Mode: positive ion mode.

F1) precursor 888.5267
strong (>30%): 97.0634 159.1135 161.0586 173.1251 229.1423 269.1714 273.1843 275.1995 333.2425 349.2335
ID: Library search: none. Formula: undetermined. RT 5.5 min.

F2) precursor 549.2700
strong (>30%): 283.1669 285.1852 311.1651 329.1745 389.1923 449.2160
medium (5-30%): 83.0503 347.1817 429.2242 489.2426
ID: C29H41O10+; most likely C29H40O10 as [M+H]+. No structure assigned. RT 5.5 min.

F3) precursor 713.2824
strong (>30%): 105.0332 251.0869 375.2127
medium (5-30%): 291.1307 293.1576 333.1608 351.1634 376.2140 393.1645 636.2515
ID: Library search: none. Candidate ion formulas, none certain: C38H41N4O10+ (92% of fragment height). RT 5.5 min.

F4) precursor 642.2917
strong (>30%): 105.0317 [C5H6NaO+] 123.0790 173.0930 [C10H14NaO+] 175.0732 [C9H12NaO2+] 241.1210 [C16H17O2+] 259.1316 [C16H19O3+] 283.1422 445.2906
medium (5-30%): 213.1260 [C15H17O+] 309.1459 [C18H22NaO3+]
ID: Best ion formula, uncertain: C32H45NNaO11+. This ion alone may not settle the call. RT 5.5 min.

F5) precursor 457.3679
strong (>30%): 147.1162 [C11H15+] 421.3452 [C30H45O+ (2 H2O lost)] 439.3557 [C30H47O2+ (H2O lost)] 457.3676 [precursor]
medium (5-30%): 165.1258 201.1618 249.1841 [C16H25O2+] 403.3314 422.3514 440.3568
ID: C30H49O3+; most likely C30H48O3 as [M+H]+. No structure assigned. RT 5.5 min.

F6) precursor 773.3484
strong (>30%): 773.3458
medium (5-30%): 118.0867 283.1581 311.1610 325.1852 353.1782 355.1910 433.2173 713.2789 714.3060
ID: Best ion formula, uncertain: C39H53N2O14+. This ion alone may not settle the call. RT 5.6 min.

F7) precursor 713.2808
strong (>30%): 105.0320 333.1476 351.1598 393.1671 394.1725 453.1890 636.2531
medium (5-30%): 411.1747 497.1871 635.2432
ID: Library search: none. Formula: undetermined. RT 5.6 min.

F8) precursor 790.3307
strong (>30%): 293.1535 [C20H21O2+] 713.2814 [C37H45O14+ (C2H7NO2 lost)]
medium (5-30%): 265.1588 [C19H21O+] 311.1649 [C20H23O3+] 353.1735 [C22H25O4+] 371.1863 [C25H25NO2+•] 413.1960 [C24H29O6+] 455.2056 [C26H31O7+] 591.2446 714.2830
ID: Tentatively CC(=O)OCC(=O)OC1C2C(OC(=O)c3ccccc3)C(C)CC2(O)C(OC(C)=O)C2(C)C3C(CC1(OC(C)=O)C2OC(C)=O)C(=O)C(C)(C)C3OC(C)=O or a related isomer (C39H48O16, [M+NH4]+). RT 5.6 min.
Structure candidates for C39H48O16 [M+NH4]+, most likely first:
  23% CC(=O)OCC(=O)OC1C2C(OC(=O)c3ccccc3)C(C)CC2(O)C(OC(C)=O)C2(C)C3C(CC1(OC(C)=O)C2OC(C)=O)C(=O)C(C)(C)C3OC(C)=O
  77% none of these

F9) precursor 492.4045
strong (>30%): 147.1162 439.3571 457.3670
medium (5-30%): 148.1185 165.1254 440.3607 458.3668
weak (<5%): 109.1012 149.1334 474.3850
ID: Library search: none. Candidate ion formulas, none certain: C30H54NO4+ (58% of fragment height). If C30H54NO4+: main product ions: 457.3670 C30H49O3+, 439.3571 C30H47O2+, 147.1162 C11H15+. Precursor loses H2O + NH3 to 457.3670. RT 5.6 min.

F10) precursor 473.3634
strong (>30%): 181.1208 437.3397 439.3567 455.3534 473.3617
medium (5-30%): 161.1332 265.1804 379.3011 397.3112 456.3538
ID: The ion is C30H49O4+. A better scan would help confirm this. RT 5.7 min.

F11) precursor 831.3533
strong (>30%): 118.0839 135.0779 831.3656
medium (5-30%): 105.0660 [C3H9N2O2+] 189.1622 235.0434 [C8H11O8+] 269.7925 323.1837 [C18H27O5+] 511.2346 [C17H39N2O15+] 711.2620
ID: Best ion formula, uncertain: C41H55N2O16+. This ion alone may not settle the call. RT 5.7 min.

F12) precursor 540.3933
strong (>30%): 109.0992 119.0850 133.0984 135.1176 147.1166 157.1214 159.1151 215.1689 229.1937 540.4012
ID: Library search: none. Formula: undetermined. By mass alone: 147.1166 C11H15+, 119.0850 C9H11+. RT 5.7 min.

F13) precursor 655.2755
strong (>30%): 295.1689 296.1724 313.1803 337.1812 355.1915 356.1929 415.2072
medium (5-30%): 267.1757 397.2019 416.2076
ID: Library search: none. Formula: undetermined. RT 5.7 min.

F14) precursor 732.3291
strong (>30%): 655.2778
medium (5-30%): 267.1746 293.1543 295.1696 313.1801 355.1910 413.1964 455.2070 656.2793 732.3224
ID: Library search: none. Candidate ion formulas, none certain: C43H46N3O8+ (95% of fragment height). RT 5.7 min.

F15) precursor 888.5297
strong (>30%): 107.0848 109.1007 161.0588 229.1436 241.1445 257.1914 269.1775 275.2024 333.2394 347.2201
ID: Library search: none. Formula: undetermined. By mass alone: 109.1007 C8H13+, 107.0848 C8H11+. RT 5.7 min.

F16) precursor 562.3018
strong (>30%): 295.1700 313.1805 [C20H25O3+]
medium (5-30%): 83.0490 [C5H7O+] 173.0952 [C12H13O+] 249.1637 [C19H21+] 267.1747 [C19H23O+] 277.1597 285.1858 296.1735 395.2232 [C28H29NO+•]
ID: C30H44NO9+; most likely C30H40O9 as [M+NH4]+. No structure assigned. Likely class: Prenol lipids. RT 5.9 min.

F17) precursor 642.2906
strong (>30%): 105.0335 [C7H5O+] 123.0800 [C8H11O+] 163.0752 [C10H11O2+] 213.1264 [C15H17O+] 241.1223 [C16H17O2+] 259.1323 [C16H19O3+] 297.1512 [C22H19N+•] 309.1469 [C20H21O3+] 325.1457 [C23H19NO+•] 343.1555 [C23H21NO2+•]
ID: C34H44NO11+; most likely C34H43NO11 as [M+H]+. No structure assigned. A better scan would help confirm this. RT 5.9 min.
Structure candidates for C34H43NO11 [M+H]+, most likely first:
  22% C=C1C(OC(C)=O)CC(OC(=O)c2cccnc2)C(C)(C)C=CC(C)C(=O)C2(OC(C)=O)CC(C)C(OC(C)=O)C2C1OC(C)=O
  6% C=C1CC(OC(C)=O)C(OC(=O)c2cccnc2)C(C)(C)C=CC(C)C(=O)C2(OC(C)=O)CC(C)C(OC(C)=O)C2C1OC(C)=O
  72% none of these

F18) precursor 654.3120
strong (>30%): 295.1701 313.1804 [C20H25O3+] 355.1922 [C25H25NO+•] 415.2115 [C24H31O6+]
medium (5-30%): 267.1743 [C19H23O+] 277.1586 [C20H21O+] 337.1796 [C22H25O3+] 397.2030 457.2271 [C19H37O12+] 577.2618 [C30H41O11+ (C2H7NO2 lost)]
ID: The ion is C32H48NO13+. RT 5.9 min.

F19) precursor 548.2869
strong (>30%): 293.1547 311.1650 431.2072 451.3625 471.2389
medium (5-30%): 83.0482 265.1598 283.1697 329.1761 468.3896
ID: C29H42NO9+; most likely C29H38O9 as [M+NH4]+. No structure assigned. RT 5.9 min.

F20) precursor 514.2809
strong (>30%): 287.2003 [C19H27O2+] 297.1862 315.1983 [C23H25N+•] 409.2373 [C26H33O4+] 437.2343 514.2776 [precursor]
medium (5-30%): 105.0363 269.1922 410.2455 [C26H34O4+•] 438.2299
ID: Best ion formula, uncertain: C29H40NO7+. RT 5.9 min.

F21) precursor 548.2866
strong (>30%): 293.1526 [C20H21O2+] 311.1653 431.2077 [C27H29NO4+•] 471.2383 [C27H35O7+ (C2H7NO2 lost)]
medium (5-30%): 83.0495 [C5H7O+] 247.1479 [C19H19+] 265.1602 283.1689 [C19H23O2+] 329.1739 [C20H25O4+] 371.1847 [C22H27O5+]
ID: The ion is C29H42NO9+. RT 5.9 min.

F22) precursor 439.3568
strong (>30%): 147.1167 [C11H15+] 439.3580 [precursor]
medium (5-30%): 148.1187
weak (<5%): 119.0861 149.1341 189.1658 285.2204 421.3454
ID: The ion is C30H47O2+. A better scan would help confirm this. RT 6.0 min.

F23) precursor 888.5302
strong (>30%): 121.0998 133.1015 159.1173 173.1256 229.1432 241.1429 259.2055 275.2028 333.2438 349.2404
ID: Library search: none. Formula: undetermined. RT 6.0 min.

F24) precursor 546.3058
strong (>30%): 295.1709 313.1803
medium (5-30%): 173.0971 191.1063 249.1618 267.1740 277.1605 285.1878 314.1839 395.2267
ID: C30H44NO8+; most likely C30H40O8 as [M+NH4]+. No structure assigned. RT 6.0 min.

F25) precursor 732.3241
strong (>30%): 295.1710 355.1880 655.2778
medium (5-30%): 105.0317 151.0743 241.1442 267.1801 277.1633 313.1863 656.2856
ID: The ion is C37H50NO14+. A better scan would help confirm this. RT 6.0 min.

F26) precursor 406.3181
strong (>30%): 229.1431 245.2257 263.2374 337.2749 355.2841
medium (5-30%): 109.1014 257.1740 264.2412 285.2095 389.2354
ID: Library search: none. Candidate ion formulas, none certain: C21H44NO6+ (44% of fragment height). By mass alone: 109.1014 C8H13+. RT 6.0 min.

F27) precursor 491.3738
strong (>30%): 147.1170 [C11H15+] 439.3593
medium (5-30%): 135.1158 [C10H15+] 148.1203 163.1122 [C11H15O+] 165.1269 [C11H17O+] 275.2383 440.3625 457.3699 491.3767 [precursor]
ID: C30H51O5+; most likely C30H50O5 as [M+H]+. No structure assigned. RT 6.1 min.

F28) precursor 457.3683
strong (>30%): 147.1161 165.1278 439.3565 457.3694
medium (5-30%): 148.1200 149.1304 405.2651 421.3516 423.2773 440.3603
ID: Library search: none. Formula: undetermined. Precursor loses H2O to 439.3565. By mass alone: 147.1161 C11H15+. RT 6.1 min.

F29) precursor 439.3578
strong (>30%): 147.1170 [C11H15+] 439.3603 [precursor]
medium (5-30%): 148.1205
weak (<5%): 119.0874 149.1325
ID: The ion is C30H47O2+. A better scan would help confirm this. RT 6.2 min.

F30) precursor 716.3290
strong (>30%): 105.0332 [C7H5O+] 277.1606 295.1707 313.1825 [C23H23N+•] 355.1927 [C25H25NO+•] 397.2012 [C24H29O5+] 415.2122 [C24H31O6+] 477.2321 [C22H37O11+]
medium (5-30%): 267.1747 [C19H23O+] 579.2600
ID: The ion is C37H50NO13+. RT 6.2 min.

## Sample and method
Organism: Euphorbia segetalis
Instrument: Maxis II q-TOF
Preparation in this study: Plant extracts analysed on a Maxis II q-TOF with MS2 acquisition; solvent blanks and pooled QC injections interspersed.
Dataset: Various plant parts
